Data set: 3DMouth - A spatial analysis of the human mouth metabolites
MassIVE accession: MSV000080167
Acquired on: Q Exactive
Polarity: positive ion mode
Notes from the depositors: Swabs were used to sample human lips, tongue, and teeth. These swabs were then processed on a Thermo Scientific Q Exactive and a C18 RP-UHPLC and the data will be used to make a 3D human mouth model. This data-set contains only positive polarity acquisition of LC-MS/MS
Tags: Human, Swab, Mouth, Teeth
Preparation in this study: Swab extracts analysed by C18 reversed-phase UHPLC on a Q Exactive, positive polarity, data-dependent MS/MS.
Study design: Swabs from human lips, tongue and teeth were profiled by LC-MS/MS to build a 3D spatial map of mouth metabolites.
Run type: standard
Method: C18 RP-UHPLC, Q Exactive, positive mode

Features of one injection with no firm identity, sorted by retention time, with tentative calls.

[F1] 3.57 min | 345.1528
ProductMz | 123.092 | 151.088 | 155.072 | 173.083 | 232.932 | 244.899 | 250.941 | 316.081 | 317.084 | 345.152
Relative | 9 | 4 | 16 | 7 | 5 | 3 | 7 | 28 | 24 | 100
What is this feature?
Ion formula C14H26NaO8+; adduct and structure open. This ion alone may not settle the call.

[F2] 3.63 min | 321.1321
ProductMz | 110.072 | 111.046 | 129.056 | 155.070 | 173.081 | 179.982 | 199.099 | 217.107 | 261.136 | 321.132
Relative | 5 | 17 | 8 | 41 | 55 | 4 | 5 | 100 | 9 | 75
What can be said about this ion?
Formula candidates: C17H21O6+, score 0.78. If right, neutral C17H20O6, [M+H]+. Under C17H21O6+: fragment formulas: 217.107 C10H17O5+, 199.099 C10H15O4+, 173.081 C8H13O4+, 155.070 C8H11O3+, 129.056 C6H9O3+, 111.046 C6H7O2+. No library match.

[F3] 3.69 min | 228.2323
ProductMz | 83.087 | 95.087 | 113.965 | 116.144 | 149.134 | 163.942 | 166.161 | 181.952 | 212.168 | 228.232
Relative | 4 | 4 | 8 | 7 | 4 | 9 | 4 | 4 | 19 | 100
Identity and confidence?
Tentative composition C14H30NO+. This scan alone may not settle the call.

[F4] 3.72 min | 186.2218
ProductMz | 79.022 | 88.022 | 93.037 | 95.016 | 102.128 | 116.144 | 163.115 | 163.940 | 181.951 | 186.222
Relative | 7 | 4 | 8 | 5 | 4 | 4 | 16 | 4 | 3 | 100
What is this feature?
Tentative composition C12H28N+. May be an in-source fragment.

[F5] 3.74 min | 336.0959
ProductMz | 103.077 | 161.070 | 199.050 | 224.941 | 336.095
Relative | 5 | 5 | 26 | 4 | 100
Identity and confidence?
Likely formula C16H15N3O4 ([M+Na]+, ion C16H15N3NaO4+). This scan alone may not settle the call. Confidence 0.90.
Peak formulas, by exact mass: 336.095 = C16H15N3NaO4+ (precursor); 161.070 = C7H10N2NaO+

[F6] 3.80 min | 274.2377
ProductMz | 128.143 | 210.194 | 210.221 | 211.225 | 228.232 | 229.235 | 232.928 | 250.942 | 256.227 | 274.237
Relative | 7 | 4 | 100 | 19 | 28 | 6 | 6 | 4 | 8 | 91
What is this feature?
Likely formula C15H31NO3 ([M+H]+, ion C15H32NO3+). This scan alone may not settle the call. Confidence 0.80.
Peak formulas, by exact mass: 274.237 = C15H32NO3+ (precursor); 256.227 = C15H30NO2+ loss of H2O; 228.232 = C14H30NO+ loss of CH2O2; 210.221 = C14H28N+ loss of CH2O2 + H2O; 128.143 = C8H18N+

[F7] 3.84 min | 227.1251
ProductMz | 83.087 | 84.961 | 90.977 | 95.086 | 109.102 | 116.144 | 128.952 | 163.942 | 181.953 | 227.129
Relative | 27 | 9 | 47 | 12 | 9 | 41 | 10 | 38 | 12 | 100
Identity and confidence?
Likely inorganic or metal-containing ion. This scan alone may not settle the call. Confidence 0.78.

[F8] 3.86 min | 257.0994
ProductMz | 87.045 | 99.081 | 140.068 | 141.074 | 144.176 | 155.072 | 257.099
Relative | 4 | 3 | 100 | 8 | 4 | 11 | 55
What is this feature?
Ion formula C10H18NaO6+; adduct and structure open. This ion alone may not settle the call.

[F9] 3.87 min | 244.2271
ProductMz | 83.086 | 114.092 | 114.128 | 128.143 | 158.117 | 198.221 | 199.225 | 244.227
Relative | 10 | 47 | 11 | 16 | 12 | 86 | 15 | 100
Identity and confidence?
Likely formula C14H29NO2 ([M+H]+, ion C14H30NO2+). Likely class: Carboxylic acids and derivatives. This scan alone may not settle the call. Confidence 0.92.
Peak formulas, by exact mass: 244.227 = C14H30NO2+ (precursor); 198.221 = C13H28N+ loss of CH2O2; 158.117 = C8H16NO2+ loss of C6H14; 128.143 = C8H18N+; 114.128 = C7H16N+; 114.092 = C6H12NO+; 83.086 = C6H11+

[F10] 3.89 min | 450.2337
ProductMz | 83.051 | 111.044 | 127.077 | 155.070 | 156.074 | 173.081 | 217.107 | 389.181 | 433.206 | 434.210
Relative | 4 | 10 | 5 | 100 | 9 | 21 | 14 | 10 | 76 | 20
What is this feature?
[M+NH4]+ of C20H32O10, probably 1,4,7,14,17,20-hexaoxacyclohexacosane-8,13,21,26-tetrone, O=C1CCCCC(=O)OCCOCCOC(=O)CCCCC(=O)OCCOCCO1. Likely class: Carboxylic acids and derivatives. Confidence 0.74.
Candidates for C20H32O10 [M+NH4]+, with the chance of each: 1,4,7,14,17,20-hexaoxacyclohexacosane-8,13,21,26-tetrone, O=C1CCCCC(=O)OCCOCCOC(=O)CCCCC(=O)OCCOCCO1 (0.74); something else (0.26)
Peak formulas, by exact mass: 433.206 = C20H33O10+ loss of NH3; 389.181 = C18H29O9+ loss of C2H7NO; 217.107 = C10H17O5+; 173.081 = C8H13O4+; 155.070 = C8H11O3+; 127.077 = C7H11O2+; 111.044 = C6H7O2+; 83.051 = C5H7O+

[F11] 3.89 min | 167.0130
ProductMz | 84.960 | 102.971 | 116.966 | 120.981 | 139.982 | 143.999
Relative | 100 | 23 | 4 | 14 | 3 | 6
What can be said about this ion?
Likely inorganic or metal-containing ion. Confidence 0.80.

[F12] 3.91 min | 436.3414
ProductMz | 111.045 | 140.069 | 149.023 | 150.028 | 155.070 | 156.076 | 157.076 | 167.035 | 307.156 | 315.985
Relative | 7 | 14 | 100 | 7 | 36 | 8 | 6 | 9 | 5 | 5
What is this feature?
Likely formula C26H42O4 ([M+NH4]+, ion C26H46NO4+). Likely class: Benzene and substituted derivatives. This scan alone may not settle the call. Confidence 0.78.
Candidates for C26H42O4 [M+NH4]+, with the chance of each: Dinonyl phthalate, CCCCCCCCCOC(=O)c1ccccc1C(=O)OCCCCCCCCC (0.07); dinonan-2-yl benzene-1,3-dicarboxylate, CCCCCCCC(C)OC(=O)c1cccc(C(=O)OC(C)CCCCCCC)c1 (0.03); something else (0.90)
Peak formulas, by exact mass: 167.035 = C8H7O4+; 155.070 = C8H11O3+; 149.023 = C8H5O3+; 111.045 = C6H7O2+

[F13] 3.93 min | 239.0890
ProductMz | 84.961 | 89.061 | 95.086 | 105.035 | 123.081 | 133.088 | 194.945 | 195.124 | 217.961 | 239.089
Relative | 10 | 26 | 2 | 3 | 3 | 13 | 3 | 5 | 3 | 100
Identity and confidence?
Tentatively Lactone G (AA-DEG), O=C1CCCCC(=O)OCCOCCO1 (C10H16O5, [M+Na]+). This ion alone may not settle the call. Confidence 0.58.
Peak formulas, by exact mass: 239.089 = C10H16NaO5+ (precursor); 133.088 = C6H13O3+; 123.081 = C8H11O+; 105.035 = C7H5O+; 95.086 = C7H11+; 89.061 = C4H9O2+

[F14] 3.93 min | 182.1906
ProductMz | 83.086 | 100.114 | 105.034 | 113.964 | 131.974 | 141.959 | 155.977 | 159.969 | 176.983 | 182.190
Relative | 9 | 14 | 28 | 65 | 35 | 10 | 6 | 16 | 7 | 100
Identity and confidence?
Tentative composition C12H24N+. Some main peaks are unassigned, so the spectrum may be mixed.

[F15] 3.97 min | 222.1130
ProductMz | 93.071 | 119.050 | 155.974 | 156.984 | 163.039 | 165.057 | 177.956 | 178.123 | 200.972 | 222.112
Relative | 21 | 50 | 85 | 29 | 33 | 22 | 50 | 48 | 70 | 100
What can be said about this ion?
Ion formula C12H16NO3+; adduct and structure open.

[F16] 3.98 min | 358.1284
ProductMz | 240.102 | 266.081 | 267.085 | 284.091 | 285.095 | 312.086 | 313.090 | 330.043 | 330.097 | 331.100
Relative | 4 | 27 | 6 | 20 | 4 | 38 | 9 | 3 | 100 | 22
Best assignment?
Likely formula C19H19NO6 ([M+H]+, ion C19H20NO6+). Confidence 0.88.
Candidates for C19H19NO6 [M+H]+, with the chance of each: CCOC(=O)c1cn2c(cc1=O)-c1cc3c(cc1CC2)OCC(O)CO3 (0.10); something else (0.90)
Peak formulas, by exact mass: 330.097 = C17H16NO6+ loss of C2H4; 312.086 = C17H14NO5+ loss of C2H6O; 284.091 = C16H14NO4+ loss of C3H6O2; 266.081 = C16H12NO3+ loss of C3H8O3

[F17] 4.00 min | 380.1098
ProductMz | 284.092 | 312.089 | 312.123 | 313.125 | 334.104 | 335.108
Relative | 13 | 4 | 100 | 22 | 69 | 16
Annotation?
Tentative composition C19H19NNaO6+. This ion alone may not settle the call. Confidence 0.90.
Peak formulas, by exact mass: 334.104 = C18H17NNaO4+ loss of CH2O2; 312.089 = C17H14NO5+ loss of C2H5NaO

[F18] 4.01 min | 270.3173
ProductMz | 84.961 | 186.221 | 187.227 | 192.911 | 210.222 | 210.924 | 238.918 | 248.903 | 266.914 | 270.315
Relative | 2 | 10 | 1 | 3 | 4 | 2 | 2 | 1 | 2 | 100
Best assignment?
Ion formula C18H40N+; adduct and structure open. This scan alone may not settle the call.

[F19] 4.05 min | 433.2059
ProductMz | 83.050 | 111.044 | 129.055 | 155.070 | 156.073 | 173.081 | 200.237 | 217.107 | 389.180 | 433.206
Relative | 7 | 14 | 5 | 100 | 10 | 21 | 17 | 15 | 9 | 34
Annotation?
Tentatively 1,4,7,14,17,20-hexaoxacyclohexacosane-8,13,21,26-tetrone, O=C1CCCCC(=O)OCCOCCOC(=O)CCCCC(=O)OCCOCCO1 (C20H32O10, [M+H]+). Likely class: Carboxylic acids and derivatives. Confidence 0.67.
Candidates for C20H32O10 [M+H]+, with the chance of each: 1,4,7,14,17,20-hexaoxacyclohexacosane-8,13,21,26-tetrone, O=C1CCCCC(=O)OCCOCCOC(=O)CCCCC(=O)OCCOCCO1 (0.67); something else (0.33)
Peak formulas, by exact mass: 433.206 = C20H33O10+ (precursor); 389.180 = C18H29O9+ loss of C2H4O; 217.107 = C10H17O5+; 173.081 = C8H13O4+; 155.070 = C8H11O3+; 129.055 = C6H9O3+; 111.044 = C6H7O2+; 83.050 = C5H7O+

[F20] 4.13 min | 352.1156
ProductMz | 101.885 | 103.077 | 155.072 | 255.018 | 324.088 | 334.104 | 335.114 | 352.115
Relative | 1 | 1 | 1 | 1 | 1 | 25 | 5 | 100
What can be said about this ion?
Likely formula C18H19NO5 ([M+Na]+, ion C18H19NNaO5+). Confidence 0.73.
Peak formulas, by exact mass: 352.115 = C18H19NNaO5+ (precursor); 334.104 = C18H17NNaO4+ loss of H2O; 324.088 = C16H15NNaO5+ loss of C2H4; 155.072 = C8H11O3+; 103.077 = C5H11O2+

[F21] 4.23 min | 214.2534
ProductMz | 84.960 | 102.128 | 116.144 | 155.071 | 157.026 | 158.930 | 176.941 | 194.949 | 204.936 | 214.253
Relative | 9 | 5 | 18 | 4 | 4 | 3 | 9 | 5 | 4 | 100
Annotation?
Tentative composition C14H32N+. This scan alone may not settle the call.

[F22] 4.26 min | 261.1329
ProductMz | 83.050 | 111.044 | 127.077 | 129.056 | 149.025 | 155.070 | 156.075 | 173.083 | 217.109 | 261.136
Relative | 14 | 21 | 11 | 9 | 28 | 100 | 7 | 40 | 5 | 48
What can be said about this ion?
Reads as magnesium adduct ion (MgC12H19N3O2+). Confidence 0.65.

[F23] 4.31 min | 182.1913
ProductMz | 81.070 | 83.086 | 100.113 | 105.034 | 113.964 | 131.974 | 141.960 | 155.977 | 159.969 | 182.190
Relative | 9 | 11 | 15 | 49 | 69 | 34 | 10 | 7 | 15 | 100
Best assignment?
Tentative composition C12H24N+. Some main peaks are unassigned, so the spectrum may be mixed.

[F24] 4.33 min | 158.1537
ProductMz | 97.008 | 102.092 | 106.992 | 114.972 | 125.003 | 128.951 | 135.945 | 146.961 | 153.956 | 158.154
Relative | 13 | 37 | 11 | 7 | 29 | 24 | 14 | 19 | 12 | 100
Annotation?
Tentative composition C9H20NO+.

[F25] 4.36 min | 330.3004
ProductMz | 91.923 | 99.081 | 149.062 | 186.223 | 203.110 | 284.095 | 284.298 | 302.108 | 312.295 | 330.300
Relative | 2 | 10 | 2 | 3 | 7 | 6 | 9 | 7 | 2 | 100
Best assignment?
Ion formula C19H40NO3+; adduct and structure open. This scan alone may not settle the call.

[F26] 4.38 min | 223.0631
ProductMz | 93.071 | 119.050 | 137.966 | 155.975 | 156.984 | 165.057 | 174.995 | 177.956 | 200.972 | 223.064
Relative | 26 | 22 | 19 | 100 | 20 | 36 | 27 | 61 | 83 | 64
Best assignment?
Low-mass fragments fit 93.071 C7H9+. No formula scored well. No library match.

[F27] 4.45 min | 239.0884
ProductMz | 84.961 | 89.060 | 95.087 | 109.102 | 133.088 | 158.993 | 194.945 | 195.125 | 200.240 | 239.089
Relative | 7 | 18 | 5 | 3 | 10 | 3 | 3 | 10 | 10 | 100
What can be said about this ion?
Tentative composition C10H16NaO5+. This scan alone may not settle the call.

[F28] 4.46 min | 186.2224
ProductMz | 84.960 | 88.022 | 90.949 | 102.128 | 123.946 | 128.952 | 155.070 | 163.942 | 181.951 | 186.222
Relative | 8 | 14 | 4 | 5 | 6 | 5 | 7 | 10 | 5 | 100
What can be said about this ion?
Tentative composition C12H28N+. May be an in-source fragment.

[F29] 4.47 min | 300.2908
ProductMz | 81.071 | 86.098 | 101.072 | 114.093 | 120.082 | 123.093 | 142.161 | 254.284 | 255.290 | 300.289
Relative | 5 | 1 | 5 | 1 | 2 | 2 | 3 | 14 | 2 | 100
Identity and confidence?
[M+H]+ of C18H37NO2; a weak lead is 2-(dodecylamino)-4-methylpentanoic acid, CCCCCCCCCCCCNC(CC(C)C)C(=O)O or something close to it. Likely class: Carboxylic acids and derivatives. Confidence 0.57.
Candidates for C18H37NO2 [M+H]+, with the chance of each: 2-(dodecylamino)-4-methylpentanoic acid, CCCCCCCCCCCCNC(CC(C)C)C(=O)O (0.57); 2-(octylamino)decanoic acid, CCCCCCCCNC(CCCCCCCC)C(=O)O (0.24); something else (0.19)
Peak formulas, by exact mass: 300.289 = C18H38NO2+ (precursor); 254.284 = C17H36N+ loss of CH2O2; 142.161 = C9H20N+; 114.093 = C6H12NO+; 86.098 = C5H12N+; 81.071 = C6H9+

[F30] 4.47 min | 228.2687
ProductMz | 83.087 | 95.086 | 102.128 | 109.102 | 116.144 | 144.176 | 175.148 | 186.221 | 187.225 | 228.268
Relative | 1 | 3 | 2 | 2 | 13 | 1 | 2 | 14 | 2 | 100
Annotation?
Ion formula C15H34N+; adduct and structure open. Likely class: Organonitrogen compounds. This scan alone may not settle the call. Confidence 0.92.
Peak formulas, by exact mass: 228.268 = C15H34N+ (precursor); 186.221 = C12H28N+ loss of C3H6; 144.176 = C9H22N+ loss of C6H12; 116.144 = C7H18N+; 102.128 = C6H16N+; 83.087 = C6H11+
